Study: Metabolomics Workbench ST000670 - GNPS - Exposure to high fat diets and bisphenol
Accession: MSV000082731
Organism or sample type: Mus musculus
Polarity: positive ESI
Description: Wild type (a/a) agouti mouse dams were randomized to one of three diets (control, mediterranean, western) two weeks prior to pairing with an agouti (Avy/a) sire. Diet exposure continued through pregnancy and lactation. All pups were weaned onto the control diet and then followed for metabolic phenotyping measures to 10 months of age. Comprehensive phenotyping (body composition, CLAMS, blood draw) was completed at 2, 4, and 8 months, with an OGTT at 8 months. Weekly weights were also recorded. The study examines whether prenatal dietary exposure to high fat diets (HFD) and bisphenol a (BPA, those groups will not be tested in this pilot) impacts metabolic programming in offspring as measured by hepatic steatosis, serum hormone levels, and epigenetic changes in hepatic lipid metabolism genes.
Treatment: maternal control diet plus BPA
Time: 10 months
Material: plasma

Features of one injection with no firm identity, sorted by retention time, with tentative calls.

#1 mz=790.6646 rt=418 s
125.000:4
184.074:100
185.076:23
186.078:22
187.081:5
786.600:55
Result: Tentatively the lipid PC O-37:1 (C45H90NO7P, [M+H]+). What was isolated is the M+2 isotope of that ion. (p = 0.54)

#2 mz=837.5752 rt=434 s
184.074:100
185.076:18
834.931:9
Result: Ion C46H82N2O9P+, likely [M+NH4]+ of C46H78NO9P; structure open. (p = 0.81).
Annotated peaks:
- 184.074 C5H15NO4P+

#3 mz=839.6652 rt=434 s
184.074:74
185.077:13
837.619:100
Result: Best ion formula, uncertain: C48H92N2O7P+.

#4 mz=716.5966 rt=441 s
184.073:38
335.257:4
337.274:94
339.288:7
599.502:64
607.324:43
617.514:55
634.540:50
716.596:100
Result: Tentative formulas, best first: C41H83NO6P+ 0.64. If C41H83NO6P+: peaks explained: 339.288 C21H39O3+, 337.274 C21H37O3+, 335.257 C21H35O3+, 184.073 C5H15NO4P+.

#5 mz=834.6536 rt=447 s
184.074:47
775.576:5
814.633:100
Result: Likely the lipid SM 42:3;O2 (C47H91N2O6P, [M+Na]+). What was isolated is the M+1 isotope of that ion. (p = 0.75)

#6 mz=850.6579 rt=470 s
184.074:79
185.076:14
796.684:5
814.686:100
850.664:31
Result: Best ion formula, uncertain: C50H91NO7P+. What was isolated is the M+2 isotope of that ion.

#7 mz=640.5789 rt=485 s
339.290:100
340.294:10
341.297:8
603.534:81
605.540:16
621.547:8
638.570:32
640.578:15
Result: Best ion formula, uncertain: C39H76NO5+.

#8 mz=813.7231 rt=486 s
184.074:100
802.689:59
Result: Likely the lipid SM 43:0;O2 (C48H99N2O6P, [M+H-H2O]+). (p = 0.80).
Annotated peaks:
- 184.074 C5H15NO4P+

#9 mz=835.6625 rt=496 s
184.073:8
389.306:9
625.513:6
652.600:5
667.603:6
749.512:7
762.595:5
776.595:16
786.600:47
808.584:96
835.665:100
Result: The ion is C48H92NaO9+. This ion alone may not settle the call.

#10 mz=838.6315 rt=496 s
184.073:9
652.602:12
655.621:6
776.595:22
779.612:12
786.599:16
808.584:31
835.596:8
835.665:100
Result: Best ion formula, uncertain: C46H90NNaO8P+.

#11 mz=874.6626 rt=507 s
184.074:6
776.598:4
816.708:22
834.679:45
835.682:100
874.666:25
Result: Tentatively the lipid PC O-42:4 (C50H94NO7P, [M+Na]+). This ion alone may not settle the call. (p = 0.51).
Annotated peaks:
- 874.666 C50H94NNaO7P+ (precursor)
- 834.679 C50H93NO6P+

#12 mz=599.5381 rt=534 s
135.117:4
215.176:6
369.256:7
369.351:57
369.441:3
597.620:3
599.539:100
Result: Tentatively CCCCCCCCCCCCOC(=O)OC1CCC2(C)C(=CCC3C2CCC2(C)C(C(C)CCCC(C)C)CCC32)C1 or a related isomer (C40H70O3, [M+H]+). (p = 0.59).
Possible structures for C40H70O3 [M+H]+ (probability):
- CCCCCCCCCCCCOC(=O)OC1CCC2(C)C(=CCC3C2CCC2(C)C(C(C)CCCC(C)C)CCC32)C1: 59%
- something else: 41%
Annotated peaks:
- 599.539 C40H71O3+ (precursor)
- 369.351 C27H45+
- 135.117 C10H15+

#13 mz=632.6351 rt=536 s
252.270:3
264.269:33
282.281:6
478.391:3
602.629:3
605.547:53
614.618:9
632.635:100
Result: Best ion formula, uncertain: C42H82NO2+.

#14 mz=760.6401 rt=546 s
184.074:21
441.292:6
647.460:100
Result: Best ion formula, uncertain: C47H86NO6+. A better scan would help confirm this.

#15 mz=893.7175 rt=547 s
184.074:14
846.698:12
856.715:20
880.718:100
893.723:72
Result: Best ion formula, uncertain: C55H98NaO7+.
Annotated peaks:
- 893.723 C55H98NaO7+ (precursor)
- 880.718 C54H97NaO7+•
- 184.074 C9H12O4+•
